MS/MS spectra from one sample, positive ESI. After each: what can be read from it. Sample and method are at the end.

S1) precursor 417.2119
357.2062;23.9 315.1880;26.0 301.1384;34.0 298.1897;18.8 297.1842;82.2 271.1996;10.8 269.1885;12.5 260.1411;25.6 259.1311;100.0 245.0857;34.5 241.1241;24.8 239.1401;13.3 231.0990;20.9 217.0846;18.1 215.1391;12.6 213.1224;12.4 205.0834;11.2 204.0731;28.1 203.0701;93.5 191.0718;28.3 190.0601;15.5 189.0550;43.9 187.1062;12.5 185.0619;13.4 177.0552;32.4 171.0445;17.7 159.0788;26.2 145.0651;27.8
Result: Likely calcium adduct ion: CaC17H38O7Na+. Confidence 0.67. It comes off at 16.9 min.

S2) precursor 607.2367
549.2969;24.4 548.2230;84.1 547.2382;100.0 333.2079;22.2 [C20H29O4+] 238.1783;24.9
Result: Best ion formula, uncertain: C28H40NaO13+. Confidence 0.86. It comes off at 19.7 min.

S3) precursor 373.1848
316.1982;4.3 315.1964;32.1 314.1831;10.0 313.1818;28.0 297.1825;3.6 295.1851;2.8 285.1809;3.3 245.1209;3.4 243.1036;8.6 [C15H15O3+ loss of C3H14O5] 231.1037;3.4 229.0870;8.4 219.0964;3.2 217.0848;3.7 206.0889;5.7 205.0870;35.4 [C12H13O3+ loss of C6H16O5] 203.0688;4.5 [C12H11O3+ loss of C6H18O5] 201.0908;5.2 [C13H13O2+ loss of C5H16O6] 193.0877;3.8 187.0748;3.1 177.0517;3.0 159.0813;3.9 153.0625;3.2 110.1045;8.0 109.1009;100.0 [C8H13+] 83.0831;3.5 81.0697;5.7 [C6H9+] 69.0725;3.3 67.0552;5.8 [C5H7+]
Result: Best ion formula, uncertain: C18H29O8+. The call may need more than this one scan. Confidence 0.67. It comes off at 16.7 min.

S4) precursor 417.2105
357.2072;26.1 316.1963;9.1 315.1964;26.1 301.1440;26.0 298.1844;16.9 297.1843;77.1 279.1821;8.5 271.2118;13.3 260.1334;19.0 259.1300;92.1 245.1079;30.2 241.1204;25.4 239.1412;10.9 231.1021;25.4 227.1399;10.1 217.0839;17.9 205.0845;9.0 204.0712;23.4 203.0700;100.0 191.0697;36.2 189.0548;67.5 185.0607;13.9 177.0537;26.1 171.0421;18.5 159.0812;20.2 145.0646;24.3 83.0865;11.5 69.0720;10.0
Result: Likely calcium adduct ion: CaC17H38O7Na+. Confidence 0.67. It comes off at 16.9 min.

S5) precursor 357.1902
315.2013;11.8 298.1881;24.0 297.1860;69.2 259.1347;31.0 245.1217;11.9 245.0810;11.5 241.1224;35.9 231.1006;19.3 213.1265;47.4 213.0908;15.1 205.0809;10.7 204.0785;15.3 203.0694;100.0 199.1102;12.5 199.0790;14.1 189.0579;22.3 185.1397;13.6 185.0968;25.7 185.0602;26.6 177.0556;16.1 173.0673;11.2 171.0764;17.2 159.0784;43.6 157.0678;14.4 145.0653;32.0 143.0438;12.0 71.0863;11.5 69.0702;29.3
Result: Likely calcium adduct ion: CaC15H34O5Na+. Confidence 0.56. It comes off at 16.9 min.

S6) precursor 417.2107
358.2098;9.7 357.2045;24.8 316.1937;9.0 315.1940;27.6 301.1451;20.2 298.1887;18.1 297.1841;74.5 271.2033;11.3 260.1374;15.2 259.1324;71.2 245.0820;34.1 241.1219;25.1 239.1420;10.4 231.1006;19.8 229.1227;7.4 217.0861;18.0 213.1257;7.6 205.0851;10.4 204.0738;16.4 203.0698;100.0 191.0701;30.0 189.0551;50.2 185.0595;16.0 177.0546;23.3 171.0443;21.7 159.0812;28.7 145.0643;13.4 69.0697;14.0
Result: Likely calcium adduct ion: CaC17H38O7Na+. Confidence 0.67. It comes off at 17.0 min.

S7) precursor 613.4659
596.4785;32.4 595.4755;69.2 542.6381;38.9 421.3063;31.4 415.3228;35.7 337.2932;37.8 336.2532;33.0 335.2538;100.0 [C21H35O3+] 333.2427;44.9 [C21H33O3+] 328.2623;31.9 299.2691;33.5 261.2231;65.4 [C18H29O+] 259.2042;95.7 [C18H27O+] 219.2036;34.6 161.1349;34.1 145.1041;31.4 135.1153;39.5 [C10H15+]
Result: Best ion formula, uncertain: C35H65O8+. A better scan would help confirm this. Confidence 0.70. It comes off at 23.4 min.
Ranked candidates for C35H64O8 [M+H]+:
  Annomuricin B, CCCCCCCCCCCCC(O)C1CCC(C(O)CCCC(O)C(O)CCCCCC(O)CC2=CC(C)OC2=O)O1 (24%)
  CCCCCCCCCCCCC(O)C1CCC(C(O)CCCCC(O)CCCCCC(O)CC2=CC(C)(O)OC2=O)O1 (12%)
  CCCCCCCCC(O)C(O)CCC(O)C1CCC(C(O)CCCCCCCCCCC(O)CC2=CC(C)OC2=O)O1 (3%)
  other (61%)

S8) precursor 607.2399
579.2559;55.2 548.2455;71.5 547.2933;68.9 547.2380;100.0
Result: Best ion formula, uncertain: C28H40NaO13+. A better scan would help confirm this. It comes off at 19.7 min.

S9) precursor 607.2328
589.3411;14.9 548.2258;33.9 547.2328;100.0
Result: Best ion formula, uncertain: C28H40NaO13+. A better scan would help confirm this. It comes off at 19.7 min.

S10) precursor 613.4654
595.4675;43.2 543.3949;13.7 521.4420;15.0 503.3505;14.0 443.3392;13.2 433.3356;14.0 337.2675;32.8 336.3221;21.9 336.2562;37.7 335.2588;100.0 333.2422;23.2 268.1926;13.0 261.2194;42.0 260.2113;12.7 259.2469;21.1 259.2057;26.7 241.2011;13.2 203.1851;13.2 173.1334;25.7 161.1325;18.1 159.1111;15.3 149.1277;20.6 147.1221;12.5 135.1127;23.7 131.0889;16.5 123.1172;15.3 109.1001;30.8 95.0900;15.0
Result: Best ion formula, uncertain: C35H65O8+. A better scan would help confirm this. It comes off at 23.5 min.

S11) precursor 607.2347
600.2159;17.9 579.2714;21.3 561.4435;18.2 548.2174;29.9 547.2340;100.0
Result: Best ion formula, uncertain: C28H40NaO13+. A better scan would help confirm this. It comes off at 19.7 min.

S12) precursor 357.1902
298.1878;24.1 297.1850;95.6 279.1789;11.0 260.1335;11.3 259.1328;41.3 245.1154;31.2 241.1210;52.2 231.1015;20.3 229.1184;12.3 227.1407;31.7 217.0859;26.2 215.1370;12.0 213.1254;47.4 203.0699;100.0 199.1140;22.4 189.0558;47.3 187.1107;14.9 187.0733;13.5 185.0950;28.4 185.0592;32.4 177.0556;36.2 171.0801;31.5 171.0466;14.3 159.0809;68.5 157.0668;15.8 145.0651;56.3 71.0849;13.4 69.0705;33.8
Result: Likely calcium adduct ion: CaC15H34O5Na+. Confidence 0.56. It comes off at 17.0 min.

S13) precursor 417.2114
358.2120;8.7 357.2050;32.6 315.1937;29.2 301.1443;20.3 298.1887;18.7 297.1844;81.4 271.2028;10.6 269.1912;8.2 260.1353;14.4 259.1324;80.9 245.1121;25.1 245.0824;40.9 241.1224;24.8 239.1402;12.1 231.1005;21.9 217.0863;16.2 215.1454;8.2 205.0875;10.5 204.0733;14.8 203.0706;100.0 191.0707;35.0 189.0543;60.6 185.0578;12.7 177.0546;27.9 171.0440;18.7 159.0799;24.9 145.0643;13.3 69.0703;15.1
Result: Likely calcium adduct ion: CaC17H38O7Na+. Confidence 0.67. It comes off at 17.0 min.

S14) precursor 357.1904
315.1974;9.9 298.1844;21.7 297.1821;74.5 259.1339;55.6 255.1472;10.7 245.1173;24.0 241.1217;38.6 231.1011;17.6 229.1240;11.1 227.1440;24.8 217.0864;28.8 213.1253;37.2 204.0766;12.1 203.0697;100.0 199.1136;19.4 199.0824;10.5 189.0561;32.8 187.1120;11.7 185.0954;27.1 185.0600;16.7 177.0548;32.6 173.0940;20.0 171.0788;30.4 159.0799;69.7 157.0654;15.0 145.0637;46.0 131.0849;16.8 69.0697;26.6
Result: Likely calcium adduct ion: CaC15H34O5Na+. Confidence 0.56. It comes off at 17.0 min.

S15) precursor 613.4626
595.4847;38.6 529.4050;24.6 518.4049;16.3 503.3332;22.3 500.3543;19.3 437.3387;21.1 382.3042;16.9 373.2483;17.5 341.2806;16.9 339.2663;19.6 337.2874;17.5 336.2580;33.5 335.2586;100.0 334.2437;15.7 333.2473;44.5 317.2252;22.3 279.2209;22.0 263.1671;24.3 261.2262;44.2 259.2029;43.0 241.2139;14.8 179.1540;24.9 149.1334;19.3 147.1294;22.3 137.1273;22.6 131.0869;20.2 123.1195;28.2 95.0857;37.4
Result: Best ion formula, uncertain: C35H65O8+. A better scan would help confirm this. It comes off at 23.5 min.

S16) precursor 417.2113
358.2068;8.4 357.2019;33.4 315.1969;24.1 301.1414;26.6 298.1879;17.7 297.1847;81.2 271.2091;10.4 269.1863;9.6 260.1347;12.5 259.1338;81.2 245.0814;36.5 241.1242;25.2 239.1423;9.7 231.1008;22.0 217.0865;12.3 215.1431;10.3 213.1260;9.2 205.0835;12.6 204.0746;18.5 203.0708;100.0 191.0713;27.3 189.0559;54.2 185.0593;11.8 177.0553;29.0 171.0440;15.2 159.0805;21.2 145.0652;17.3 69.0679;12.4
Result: Likely calcium adduct ion: CaC17H38O7Na+. Confidence 0.67. It comes off at 16.9 min.

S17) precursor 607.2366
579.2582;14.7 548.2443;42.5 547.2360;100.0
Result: Best ion formula, uncertain: C28H40NaO13+. A better scan would help confirm this. It comes off at 19.7 min.

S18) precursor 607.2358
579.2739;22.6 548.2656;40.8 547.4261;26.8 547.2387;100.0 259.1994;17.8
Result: Best ion formula, uncertain: C28H40NaO13+. A better scan would help confirm this. It comes off at 19.7 min.

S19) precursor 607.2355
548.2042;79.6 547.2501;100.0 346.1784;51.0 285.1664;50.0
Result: Best ion formula, uncertain: C28H40NaO13+. A better scan would help confirm this. Confidence 0.84. It comes off at 19.7 min.

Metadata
Organism or sample type: Eremophila scoparia
Acquired on: micrOTOF-Q II
Sample metadata: material: leaf extract; setting: eremean; phylogenetic clade: h14
Dataset: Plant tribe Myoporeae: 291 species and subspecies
